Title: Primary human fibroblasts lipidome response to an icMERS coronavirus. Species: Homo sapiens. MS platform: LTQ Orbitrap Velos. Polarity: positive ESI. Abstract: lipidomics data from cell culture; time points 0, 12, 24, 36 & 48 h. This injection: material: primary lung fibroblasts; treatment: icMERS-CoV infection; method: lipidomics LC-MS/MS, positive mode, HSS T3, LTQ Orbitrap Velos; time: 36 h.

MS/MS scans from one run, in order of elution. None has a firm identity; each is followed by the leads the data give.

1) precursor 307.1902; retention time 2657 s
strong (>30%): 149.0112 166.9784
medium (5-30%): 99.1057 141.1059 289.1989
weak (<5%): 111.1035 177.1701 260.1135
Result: The ion is C18H27O4+. This scan alone may not settle the call. Some main peaks are unassigned, so the spectrum may be mixed.

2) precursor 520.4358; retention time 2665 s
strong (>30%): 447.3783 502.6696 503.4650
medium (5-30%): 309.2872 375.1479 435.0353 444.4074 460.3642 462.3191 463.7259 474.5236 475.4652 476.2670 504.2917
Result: Tentative composition C32H58NO4+. This scan alone may not settle the call. Some main peaks are unassigned, so the spectrum may be mixed.

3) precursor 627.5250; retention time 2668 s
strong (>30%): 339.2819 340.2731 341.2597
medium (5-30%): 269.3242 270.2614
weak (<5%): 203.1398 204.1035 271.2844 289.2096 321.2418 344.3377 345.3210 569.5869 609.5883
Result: Tentative composition C41H69O4+. The selected precursor is its M+2 isotope peak.

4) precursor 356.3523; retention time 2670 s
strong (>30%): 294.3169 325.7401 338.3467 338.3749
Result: The ion is C22H46NO2+.

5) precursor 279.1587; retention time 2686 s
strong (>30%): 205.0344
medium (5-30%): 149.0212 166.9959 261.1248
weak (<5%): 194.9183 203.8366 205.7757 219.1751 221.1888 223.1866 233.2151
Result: The ion is C16H23O4+. This scan alone may not settle the call. Some main peaks are unassigned, so the spectrum may be mixed.

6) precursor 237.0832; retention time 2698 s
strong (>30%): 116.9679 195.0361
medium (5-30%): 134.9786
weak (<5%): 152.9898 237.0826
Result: Reads as calcium adduct ion (CaC8H21O3S+).

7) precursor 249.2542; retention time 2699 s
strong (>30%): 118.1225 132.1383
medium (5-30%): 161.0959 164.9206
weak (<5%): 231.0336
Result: Fragments with one fitting formula: 132.1383 C7H18NO+, 118.1225 C6H16NO+.

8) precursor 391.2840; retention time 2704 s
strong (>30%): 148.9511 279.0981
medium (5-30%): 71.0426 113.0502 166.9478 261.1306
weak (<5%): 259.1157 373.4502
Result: Tentative composition C24H39O4+. This scan alone may not settle the call. Some main peaks are unassigned, so the spectrum may be mixed.
